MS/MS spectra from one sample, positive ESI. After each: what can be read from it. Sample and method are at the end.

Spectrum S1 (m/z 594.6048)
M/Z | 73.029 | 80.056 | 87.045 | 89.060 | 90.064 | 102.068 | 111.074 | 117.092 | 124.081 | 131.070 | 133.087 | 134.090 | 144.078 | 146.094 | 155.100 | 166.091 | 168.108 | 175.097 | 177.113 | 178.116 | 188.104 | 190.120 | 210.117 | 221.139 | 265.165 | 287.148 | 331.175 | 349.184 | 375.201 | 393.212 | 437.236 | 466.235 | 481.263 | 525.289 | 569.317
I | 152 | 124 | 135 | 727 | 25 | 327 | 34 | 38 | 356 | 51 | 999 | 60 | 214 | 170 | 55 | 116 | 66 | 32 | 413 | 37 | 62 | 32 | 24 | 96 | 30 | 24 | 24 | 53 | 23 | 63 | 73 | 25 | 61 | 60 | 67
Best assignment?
Fragments with one fitting formula: 133.087 C6H13O3+, 89.060 C4H9O2+, 87.045 C4H7O2+, 73.029 C3H5O2+. Formula: undetermined. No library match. RT 3.1 min.

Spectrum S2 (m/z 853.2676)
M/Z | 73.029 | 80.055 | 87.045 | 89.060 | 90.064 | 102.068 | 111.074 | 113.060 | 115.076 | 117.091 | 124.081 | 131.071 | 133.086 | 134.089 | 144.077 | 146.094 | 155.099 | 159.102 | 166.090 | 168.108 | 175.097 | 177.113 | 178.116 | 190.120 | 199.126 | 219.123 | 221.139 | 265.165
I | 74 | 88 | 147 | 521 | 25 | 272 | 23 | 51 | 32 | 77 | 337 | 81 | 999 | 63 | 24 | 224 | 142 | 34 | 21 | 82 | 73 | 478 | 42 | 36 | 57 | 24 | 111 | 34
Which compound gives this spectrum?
Fragments with one fitting formula: 133.086 C6H13O3+, 131.071 C6H11O3+, 117.091 C6H13O2+, 113.060 C6H9O2+, 89.060 C4H9O2+, 87.045 C4H7O2+, 73.029 C3H5O2+. Formula: undetermined. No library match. RT 3.3 min.

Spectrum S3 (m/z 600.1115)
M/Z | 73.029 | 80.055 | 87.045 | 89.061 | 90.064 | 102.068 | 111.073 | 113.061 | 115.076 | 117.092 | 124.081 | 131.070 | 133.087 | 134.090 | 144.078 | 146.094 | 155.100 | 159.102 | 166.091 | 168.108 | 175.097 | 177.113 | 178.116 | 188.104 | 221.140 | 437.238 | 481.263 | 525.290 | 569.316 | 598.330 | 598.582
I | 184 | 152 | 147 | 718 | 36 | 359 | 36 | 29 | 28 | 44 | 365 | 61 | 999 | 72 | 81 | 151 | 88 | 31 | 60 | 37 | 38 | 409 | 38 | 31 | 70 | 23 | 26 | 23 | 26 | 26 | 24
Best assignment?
Fragments with one fitting formula: 133.087 C6H13O3+, 89.061 C4H9O2+, 87.045 C4H7O2+, 73.029 C3H5O2+. Formula: undetermined. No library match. RT 3.1 min.

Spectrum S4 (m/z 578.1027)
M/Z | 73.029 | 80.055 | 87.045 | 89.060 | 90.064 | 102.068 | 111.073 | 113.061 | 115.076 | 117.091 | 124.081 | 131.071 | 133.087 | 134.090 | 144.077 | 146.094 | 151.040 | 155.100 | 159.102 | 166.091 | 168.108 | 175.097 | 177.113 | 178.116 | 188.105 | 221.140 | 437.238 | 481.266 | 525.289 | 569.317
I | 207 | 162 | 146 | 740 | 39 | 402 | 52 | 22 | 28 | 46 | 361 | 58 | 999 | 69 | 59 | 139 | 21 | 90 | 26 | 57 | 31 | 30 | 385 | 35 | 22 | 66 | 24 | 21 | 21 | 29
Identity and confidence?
Fragments with one fitting formula: 133.087 C6H13O3+, 131.071 C6H11O3+, 89.060 C4H9O2+, 87.045 C4H7O2+, 73.029 C3H5O2+. Formula: undetermined. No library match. RT 3.1 min.

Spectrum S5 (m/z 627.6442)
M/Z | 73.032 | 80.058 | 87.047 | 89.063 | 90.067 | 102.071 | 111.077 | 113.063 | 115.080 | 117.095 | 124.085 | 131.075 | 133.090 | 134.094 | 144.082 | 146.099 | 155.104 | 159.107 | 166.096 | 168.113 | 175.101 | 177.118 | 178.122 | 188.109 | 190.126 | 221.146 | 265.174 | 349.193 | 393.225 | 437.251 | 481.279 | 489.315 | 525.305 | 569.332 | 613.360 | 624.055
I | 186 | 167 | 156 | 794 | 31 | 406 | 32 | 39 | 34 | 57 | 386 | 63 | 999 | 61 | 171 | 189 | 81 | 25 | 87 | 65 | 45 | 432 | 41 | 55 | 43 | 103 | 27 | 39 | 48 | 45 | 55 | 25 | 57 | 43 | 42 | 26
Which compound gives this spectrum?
Fragments with one fitting formula: 168.113 C8H14N3O+, 144.082 C10H10N+. Formula: undetermined. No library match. RT 3.1 min.

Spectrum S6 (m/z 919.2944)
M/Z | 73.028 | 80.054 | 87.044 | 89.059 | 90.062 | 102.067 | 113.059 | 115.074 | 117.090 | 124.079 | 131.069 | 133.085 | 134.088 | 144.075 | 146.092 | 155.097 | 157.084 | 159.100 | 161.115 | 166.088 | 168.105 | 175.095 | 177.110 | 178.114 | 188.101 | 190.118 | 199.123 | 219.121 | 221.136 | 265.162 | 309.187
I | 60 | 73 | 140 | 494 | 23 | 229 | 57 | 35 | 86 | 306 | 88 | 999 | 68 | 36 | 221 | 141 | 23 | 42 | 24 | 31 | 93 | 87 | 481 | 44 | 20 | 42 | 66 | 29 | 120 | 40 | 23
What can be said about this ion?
Fragments with one fitting formula: 146.092 C5H12N3O2+, 89.059 C4H9O2+, 87.044 C4H7O2+, 73.028 C3H5O2+. Formula: undetermined. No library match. RT 3.3 min.

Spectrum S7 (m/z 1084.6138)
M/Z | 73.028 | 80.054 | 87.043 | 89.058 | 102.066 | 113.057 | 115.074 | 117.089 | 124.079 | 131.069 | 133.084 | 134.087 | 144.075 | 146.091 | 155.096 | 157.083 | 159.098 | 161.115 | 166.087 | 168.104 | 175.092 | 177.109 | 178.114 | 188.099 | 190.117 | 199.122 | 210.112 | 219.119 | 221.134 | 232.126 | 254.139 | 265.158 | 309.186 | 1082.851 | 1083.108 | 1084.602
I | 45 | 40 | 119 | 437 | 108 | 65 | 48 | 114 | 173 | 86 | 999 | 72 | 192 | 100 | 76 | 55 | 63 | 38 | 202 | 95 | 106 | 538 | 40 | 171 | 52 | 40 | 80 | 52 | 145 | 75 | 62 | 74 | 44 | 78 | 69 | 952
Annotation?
Fragments with one fitting formula: 166.087 C9H12NO2+, 102.066 C3H8N3O+, 87.043 C4H7O2+. Formula: undetermined. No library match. RT 3.4 min.

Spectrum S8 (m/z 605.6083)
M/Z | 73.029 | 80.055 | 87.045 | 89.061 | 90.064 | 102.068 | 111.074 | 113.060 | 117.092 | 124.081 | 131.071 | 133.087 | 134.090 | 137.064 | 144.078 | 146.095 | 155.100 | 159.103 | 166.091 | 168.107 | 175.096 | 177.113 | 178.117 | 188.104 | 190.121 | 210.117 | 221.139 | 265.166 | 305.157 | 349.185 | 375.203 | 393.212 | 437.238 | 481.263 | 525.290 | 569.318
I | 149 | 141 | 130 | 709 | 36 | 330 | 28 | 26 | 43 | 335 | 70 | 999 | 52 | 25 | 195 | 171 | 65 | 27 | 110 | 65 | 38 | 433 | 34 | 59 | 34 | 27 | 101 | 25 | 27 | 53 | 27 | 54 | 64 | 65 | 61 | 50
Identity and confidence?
Fragments with one fitting formula: 133.087 C6H13O3+, 131.071 C6H11O3+, 89.061 C4H9O2+, 87.045 C4H7O2+, 73.029 C3H5O2+. Formula: undetermined. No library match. RT 3.1 min.
